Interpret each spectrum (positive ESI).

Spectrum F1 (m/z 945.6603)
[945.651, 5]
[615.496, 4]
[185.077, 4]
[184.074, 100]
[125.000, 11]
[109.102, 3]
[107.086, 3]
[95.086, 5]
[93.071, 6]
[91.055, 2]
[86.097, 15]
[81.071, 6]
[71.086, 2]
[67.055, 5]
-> Low-mass fragments fit 95.086 C7H11+, 93.071 C7H9+, 86.097 C5H12N+, 81.071 C6H9+, 67.055 C5H7+. No formula scored well. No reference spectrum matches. Eluted at 610 s.

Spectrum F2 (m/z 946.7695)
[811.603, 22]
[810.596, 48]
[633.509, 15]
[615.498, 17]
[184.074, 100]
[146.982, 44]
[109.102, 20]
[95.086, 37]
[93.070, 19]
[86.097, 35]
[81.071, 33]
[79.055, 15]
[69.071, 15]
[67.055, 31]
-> Low-mass fragments fit 109.102 C8H13+, 95.086 C7H11+, 93.070 C7H9+, 86.097 C5H12N+, 81.071 C6H9+, 79.055 C6H7+, 69.071 C5H9+, 67.055 C5H7+. No formula scored well. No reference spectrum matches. Eluted at 621 s.

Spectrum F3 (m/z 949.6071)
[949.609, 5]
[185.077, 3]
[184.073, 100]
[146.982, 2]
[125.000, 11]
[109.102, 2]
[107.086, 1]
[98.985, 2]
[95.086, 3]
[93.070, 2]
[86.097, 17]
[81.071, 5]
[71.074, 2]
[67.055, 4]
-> Low-mass fragments fit 86.097 C5H12N+, 81.071 C6H9+. No formula scored well. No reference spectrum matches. Eluted at 623 s.

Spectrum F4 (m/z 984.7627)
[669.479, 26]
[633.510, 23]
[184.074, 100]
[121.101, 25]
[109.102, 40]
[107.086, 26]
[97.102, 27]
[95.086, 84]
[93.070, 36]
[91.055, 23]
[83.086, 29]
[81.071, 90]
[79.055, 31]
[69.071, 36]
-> Low-mass fragments fit 121.101 C9H13+, 109.102 C8H13+, 107.086 C8H11+, 97.102 C7H13+, 95.086 C7H11+, 93.070 C7H9+, 91.055 C7H7+, 83.086 C6H11+, 81.071 C6H9+, 79.055 C6H7+, 69.071 C5H9+. No formula scored well. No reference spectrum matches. Eluted at 624 s.

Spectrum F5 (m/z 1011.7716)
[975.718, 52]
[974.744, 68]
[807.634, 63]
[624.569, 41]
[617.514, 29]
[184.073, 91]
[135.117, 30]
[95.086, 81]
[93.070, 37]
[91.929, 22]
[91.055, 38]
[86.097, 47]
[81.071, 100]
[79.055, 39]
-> Low-mass fragments fit 135.117 C10H15+, 95.086 C7H11+, 93.070 C7H9+, 91.055 C7H7+, 86.097 C5H12N+, 81.071 C6H9+, 79.055 C6H7+. No formula scored well. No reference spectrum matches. Eluted at 629 s.

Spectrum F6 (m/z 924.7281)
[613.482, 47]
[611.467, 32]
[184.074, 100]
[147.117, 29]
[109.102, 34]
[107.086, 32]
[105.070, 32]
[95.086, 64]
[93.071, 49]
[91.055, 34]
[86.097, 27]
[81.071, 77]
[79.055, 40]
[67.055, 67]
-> Low-mass fragments fit 147.117 C11H15+, 109.102 C8H13+, 107.086 C8H11+, 105.070 C8H9+, 95.086 C7H11+, 93.071 C7H9+, 91.055 C7H7+, 86.097 C5H12N+, 81.071 C6H9+, 79.055 C6H7+, 67.055 C5H7+. No formula scored well. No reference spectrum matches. Eluted at 629 s.

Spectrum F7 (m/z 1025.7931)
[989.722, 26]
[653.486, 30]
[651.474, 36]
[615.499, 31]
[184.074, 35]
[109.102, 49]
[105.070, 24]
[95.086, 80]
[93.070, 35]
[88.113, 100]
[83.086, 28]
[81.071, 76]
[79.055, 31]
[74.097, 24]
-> Low-mass fragments fit 109.102 C8H13+, 105.070 C8H9+, 95.086 C7H11+, 93.070 C7H9+, 88.113 C5H14N+, 83.086 C6H11+, 81.071 C6H9+, 79.055 C6H7+, 74.097 C4H12N+. No formula scored well. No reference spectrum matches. Eluted at 633 s.

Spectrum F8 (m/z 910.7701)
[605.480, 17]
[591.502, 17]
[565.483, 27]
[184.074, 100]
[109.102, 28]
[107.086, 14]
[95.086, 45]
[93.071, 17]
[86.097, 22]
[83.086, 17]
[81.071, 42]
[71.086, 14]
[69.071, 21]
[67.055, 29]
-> Low-mass fragments fit 109.102 C8H13+, 107.086 C8H11+, 95.086 C7H11+, 93.071 C7H9+, 86.097 C5H12N+, 83.086 C6H11+, 81.071 C6H9+, 71.086 C5H11+, 69.071 C5H9+, 67.055 C5H7+. No formula scored well. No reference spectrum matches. Eluted at 654 s.

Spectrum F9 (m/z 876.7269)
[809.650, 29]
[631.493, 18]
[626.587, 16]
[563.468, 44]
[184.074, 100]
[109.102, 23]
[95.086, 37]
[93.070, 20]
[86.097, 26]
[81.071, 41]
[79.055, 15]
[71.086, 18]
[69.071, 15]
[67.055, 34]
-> Low-mass fragments fit 109.102 C8H13+, 95.086 C7H11+, 93.070 C7H9+, 86.097 C5H12N+, 81.071 C6H9+, 79.055 C6H7+, 71.086 C5H11+, 69.071 C5H9+, 67.055 C5H7+. No formula scored well. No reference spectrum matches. Eluted at 657 s.

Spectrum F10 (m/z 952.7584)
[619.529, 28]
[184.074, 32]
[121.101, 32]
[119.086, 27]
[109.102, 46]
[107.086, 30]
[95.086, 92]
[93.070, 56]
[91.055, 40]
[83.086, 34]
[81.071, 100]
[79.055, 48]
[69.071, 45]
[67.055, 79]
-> Low-mass fragments fit 121.101 C9H13+, 119.086 C9H11+, 109.102 C8H13+, 107.086 C8H11+, 95.086 C7H11+, 93.070 C7H9+, 91.055 C7H7+, 83.086 C6H11+, 81.071 C6H9+, 79.055 C6H7+, 69.071 C5H9+, 67.055 C5H7+. No formula scored well. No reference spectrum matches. Eluted at 666 s.

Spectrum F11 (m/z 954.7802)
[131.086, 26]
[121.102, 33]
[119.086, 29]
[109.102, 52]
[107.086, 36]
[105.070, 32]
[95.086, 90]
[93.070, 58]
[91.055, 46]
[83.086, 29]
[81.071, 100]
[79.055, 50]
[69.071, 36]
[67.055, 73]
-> Low-mass fragments fit 131.086 C10H11+, 121.102 C9H13+, 119.086 C9H11+, 109.102 C8H13+, 107.086 C8H11+, 105.070 C8H9+, 95.086 C7H11+, 93.070 C7H9+, 91.055 C7H7+, 83.086 C6H11+, 81.071 C6H9+, 79.055 C6H7+, 69.071 C5H9+, 67.055 C5H7+. No formula scored well. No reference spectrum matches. Eluted at 678 s.

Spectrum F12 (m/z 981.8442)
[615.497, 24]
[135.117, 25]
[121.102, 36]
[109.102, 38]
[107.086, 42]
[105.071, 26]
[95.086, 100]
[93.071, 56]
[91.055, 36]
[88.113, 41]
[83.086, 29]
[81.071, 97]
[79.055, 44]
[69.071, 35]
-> Low-mass fragments fit 135.117 C10H15+, 121.102 C9H13+, 109.102 C8H13+, 107.086 C8H11+, 105.071 C8H9+, 95.086 C7H11+, 93.071 C7H9+, 91.055 C7H7+, 88.113 C5H14N+, 83.086 C6H11+, 81.071 C6H9+, 79.055 C6H7+, 69.071 C5H9+. No formula scored well. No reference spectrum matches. Eluted at 684 s.

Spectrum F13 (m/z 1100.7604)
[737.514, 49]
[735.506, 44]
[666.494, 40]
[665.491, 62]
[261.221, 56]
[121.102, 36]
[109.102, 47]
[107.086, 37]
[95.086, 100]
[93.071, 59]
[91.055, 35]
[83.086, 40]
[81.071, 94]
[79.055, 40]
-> Low-mass fragments fit 121.102 C9H13+, 109.102 C8H13+, 107.086 C8H11+, 95.086 C7H11+, 93.071 C7H9+, 91.055 C7H7+, 83.086 C6H11+, 81.071 C6H9+, 79.055 C6H7+. No formula scored well. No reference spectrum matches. Eluted at 694 s.

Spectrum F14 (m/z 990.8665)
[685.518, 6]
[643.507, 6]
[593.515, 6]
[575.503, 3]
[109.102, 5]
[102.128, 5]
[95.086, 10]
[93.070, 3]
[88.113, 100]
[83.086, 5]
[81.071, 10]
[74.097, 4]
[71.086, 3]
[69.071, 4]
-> Low-mass fragments fit 109.102 C8H13+, 95.086 C7H11+, 88.113 C5H14N+, 83.086 C6H11+, 81.071 C6H9+. No formula scored well. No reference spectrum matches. Eluted at 702 s.

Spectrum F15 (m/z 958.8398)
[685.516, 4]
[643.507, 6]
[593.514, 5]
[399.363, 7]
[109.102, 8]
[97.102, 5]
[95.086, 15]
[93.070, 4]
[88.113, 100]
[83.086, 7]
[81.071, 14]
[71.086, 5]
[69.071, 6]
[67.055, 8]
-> Low-mass fragments fit 109.102 C8H13+, 95.086 C7H11+, 88.113 C5H14N+, 83.086 C6H11+, 81.071 C6H9+, 69.071 C5H9+, 67.055 C5H7+. No formula scored well. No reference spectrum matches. Eluted at 718 s.

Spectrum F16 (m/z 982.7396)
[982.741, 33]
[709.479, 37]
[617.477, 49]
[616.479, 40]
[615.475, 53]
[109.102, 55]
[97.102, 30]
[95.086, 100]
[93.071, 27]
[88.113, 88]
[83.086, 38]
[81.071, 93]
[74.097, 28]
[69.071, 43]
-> Low-mass fragments fit 109.102 C8H13+, 97.102 C7H13+, 95.086 C7H11+, 93.071 C7H9+, 88.113 C5H14N+, 83.086 C6H11+, 81.071 C6H9+, 74.097 C4H12N+, 69.071 C5H9+. No formula scored well. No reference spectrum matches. Eluted at 719 s.

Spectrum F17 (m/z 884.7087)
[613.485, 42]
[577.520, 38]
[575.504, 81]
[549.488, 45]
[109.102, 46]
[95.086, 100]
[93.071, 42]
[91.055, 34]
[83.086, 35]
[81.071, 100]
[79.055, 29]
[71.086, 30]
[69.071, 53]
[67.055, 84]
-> Low-mass fragments fit 109.102 C8H13+, 95.086 C7H11+, 93.071 C7H9+, 91.055 C7H7+, 83.086 C6H11+, 81.071 C6H9+, 79.055 C6H7+, 71.086 C5H11+, 69.071 C5H9+, 67.055 C5H7+. No formula scored well. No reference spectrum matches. Eluted at 721 s.

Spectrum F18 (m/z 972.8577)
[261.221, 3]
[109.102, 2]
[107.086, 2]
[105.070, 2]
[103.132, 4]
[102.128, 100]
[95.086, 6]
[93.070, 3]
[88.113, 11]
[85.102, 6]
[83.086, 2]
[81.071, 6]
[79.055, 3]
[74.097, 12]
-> Low-mass fragments fit 102.128 C6H16N+, 95.086 C7H11+, 88.113 C5H14N+, 85.102 C6H13+, 81.071 C6H9+, 74.097 C4H12N+. No formula scored well. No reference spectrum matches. Eluted at 723 s.

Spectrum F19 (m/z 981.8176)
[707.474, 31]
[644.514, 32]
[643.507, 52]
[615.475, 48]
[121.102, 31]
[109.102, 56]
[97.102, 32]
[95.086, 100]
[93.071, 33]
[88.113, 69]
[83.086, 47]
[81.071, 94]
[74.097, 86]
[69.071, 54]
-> Low-mass fragments fit 121.102 C9H13+, 109.102 C8H13+, 97.102 C7H13+, 95.086 C7H11+, 93.071 C7H9+, 88.113 C5H14N+, 83.086 C6H11+, 81.071 C6H9+, 74.097 C4H12N+, 69.071 C5H9+. No formula scored well. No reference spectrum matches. Eluted at 730 s.

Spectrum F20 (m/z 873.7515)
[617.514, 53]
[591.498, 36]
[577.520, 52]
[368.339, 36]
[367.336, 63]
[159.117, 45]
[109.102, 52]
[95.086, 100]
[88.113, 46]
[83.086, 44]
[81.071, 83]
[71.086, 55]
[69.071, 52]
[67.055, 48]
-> Low-mass fragments fit 159.117 C12H15+, 109.102 C8H13+, 95.086 C7H11+, 88.113 C5H14N+, 83.086 C6H11+, 81.071 C6H9+, 71.086 C5H11+, 69.071 C5H9+, 67.055 C5H7+. No formula scored well. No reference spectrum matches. Eluted at 736 s.

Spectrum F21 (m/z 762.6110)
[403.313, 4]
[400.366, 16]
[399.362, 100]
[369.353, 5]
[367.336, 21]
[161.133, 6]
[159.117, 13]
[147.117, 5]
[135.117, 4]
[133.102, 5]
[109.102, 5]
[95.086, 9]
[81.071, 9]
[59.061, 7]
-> Low-mass fragments fit 161.133 C12H17+, 159.117 C12H15+, 109.102 C8H13+, 95.086 C7H11+, 81.071 C6H9+, 59.061 C2H7N2+. No formula scored well. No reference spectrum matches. Eluted at 746 s.

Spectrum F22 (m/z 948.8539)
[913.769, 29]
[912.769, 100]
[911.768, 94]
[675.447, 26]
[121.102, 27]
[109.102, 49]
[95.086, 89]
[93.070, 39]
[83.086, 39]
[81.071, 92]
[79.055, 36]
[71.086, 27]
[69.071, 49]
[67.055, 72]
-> Low-mass fragments fit 121.102 C9H13+, 109.102 C8H13+, 95.086 C7H11+, 93.070 C7H9+, 83.086 C6H11+, 81.071 C6H9+, 79.055 C6H7+, 71.086 C5H11+, 69.071 C5H9+, 67.055 C5H7+. No formula scored well. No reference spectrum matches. Eluted at 765 s.

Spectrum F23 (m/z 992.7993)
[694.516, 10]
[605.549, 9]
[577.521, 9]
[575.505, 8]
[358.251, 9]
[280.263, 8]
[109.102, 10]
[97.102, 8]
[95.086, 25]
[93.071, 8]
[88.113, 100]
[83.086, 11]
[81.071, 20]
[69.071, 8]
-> Low-mass fragments fit 109.102 C8H13+, 97.102 C7H13+, 95.086 C7H11+, 93.071 C7H9+, 88.113 C5H14N+, 83.086 C6H11+, 81.071 C6H9+, 69.071 C5H9+. No formula scored well. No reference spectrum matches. Eluted at 767 s.

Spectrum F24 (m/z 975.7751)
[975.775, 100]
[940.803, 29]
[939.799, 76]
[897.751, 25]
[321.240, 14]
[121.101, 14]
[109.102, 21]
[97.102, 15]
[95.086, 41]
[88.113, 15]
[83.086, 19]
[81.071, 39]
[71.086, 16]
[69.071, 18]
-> Precursor loses HCl to 939.799. Low-mass fragments fit 121.101 C9H13+, 109.102 C8H13+, 97.102 C7H13+, 95.086 C7H11+, 88.113 C5H14N+, 83.086 C6H11+, 81.071 C6H9+, 71.086 C5H11+, 69.071 C5H9+. No formula scored well. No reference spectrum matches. Eluted at 786 s.

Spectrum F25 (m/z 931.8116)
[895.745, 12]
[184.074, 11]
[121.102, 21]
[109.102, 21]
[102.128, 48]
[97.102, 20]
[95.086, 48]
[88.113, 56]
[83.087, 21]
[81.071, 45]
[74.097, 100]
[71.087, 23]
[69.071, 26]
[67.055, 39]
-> Low-mass fragments fit 121.102 C9H13+, 109.102 C8H13+, 102.128 C6H16N+, 97.102 C7H13+, 95.086 C7H11+, 88.113 C5H14N+, 83.087 C6H11+, 81.071 C6H9+, 74.097 C4H12N+, 71.087 C5H11+, 69.071 C5H9+, 67.055 C5H7+. No formula scored well. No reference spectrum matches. Eluted at 834 s.

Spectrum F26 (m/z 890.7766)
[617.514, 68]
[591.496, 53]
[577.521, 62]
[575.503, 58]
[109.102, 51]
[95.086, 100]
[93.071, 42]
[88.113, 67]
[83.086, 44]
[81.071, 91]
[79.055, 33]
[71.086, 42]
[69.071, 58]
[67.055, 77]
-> Low-mass fragments fit 109.102 C8H13+, 95.086 C7H11+, 93.071 C7H9+, 88.113 C5H14N+, 83.086 C6H11+, 81.071 C6H9+, 79.055 C6H7+, 71.086 C5H11+, 69.071 C5H9+, 67.055 C5H7+. No formula scored well. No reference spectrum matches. Eluted at 842 s.

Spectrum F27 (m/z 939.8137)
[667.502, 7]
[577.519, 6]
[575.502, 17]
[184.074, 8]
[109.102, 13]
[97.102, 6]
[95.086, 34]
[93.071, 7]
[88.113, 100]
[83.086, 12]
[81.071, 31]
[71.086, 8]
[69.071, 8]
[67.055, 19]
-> Low-mass fragments fit 109.102 C8H13+, 97.102 C7H13+, 95.086 C7H11+, 93.071 C7H9+, 88.113 C5H14N+, 83.086 C6H11+, 81.071 C6H9+, 71.086 C5H11+, 69.071 C5H9+, 67.055 C5H7+. No formula scored well. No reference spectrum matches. Eluted at 856 s.

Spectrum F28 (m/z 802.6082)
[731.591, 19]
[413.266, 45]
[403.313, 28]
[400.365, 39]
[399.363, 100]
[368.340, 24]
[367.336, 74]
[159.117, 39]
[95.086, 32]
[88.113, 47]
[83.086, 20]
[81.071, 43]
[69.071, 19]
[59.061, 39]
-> Low-mass fragments fit 159.117 C12H15+, 95.086 C7H11+, 88.113 C5H14N+, 83.086 C6H11+, 81.071 C6H9+, 69.071 C5H9+, 59.061 C2H7N2+. No formula scored well. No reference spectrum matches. Eluted at 926 s.

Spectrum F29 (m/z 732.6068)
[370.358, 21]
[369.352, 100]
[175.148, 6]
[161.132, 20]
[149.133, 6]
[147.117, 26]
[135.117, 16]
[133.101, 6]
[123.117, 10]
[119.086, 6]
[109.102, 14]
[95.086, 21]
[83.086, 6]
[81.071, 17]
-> Low-mass fragments fit 149.133 C11H17+, 135.117 C10H15+, 133.101 C10H13+, 123.117 C9H15+, 119.086 C9H11+, 109.102 C8H13+, 95.086 C7H11+, 83.086 C6H11+, 81.071 C6H9+. No formula scored well. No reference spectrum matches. Eluted at 930 s.

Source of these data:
Organism: Homo sapiens
Run details: extract: chloroform/methanol (2:1); material: plasma
Data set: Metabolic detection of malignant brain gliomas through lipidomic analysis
Keywords: Malignant brain gliomas, Lipidomics
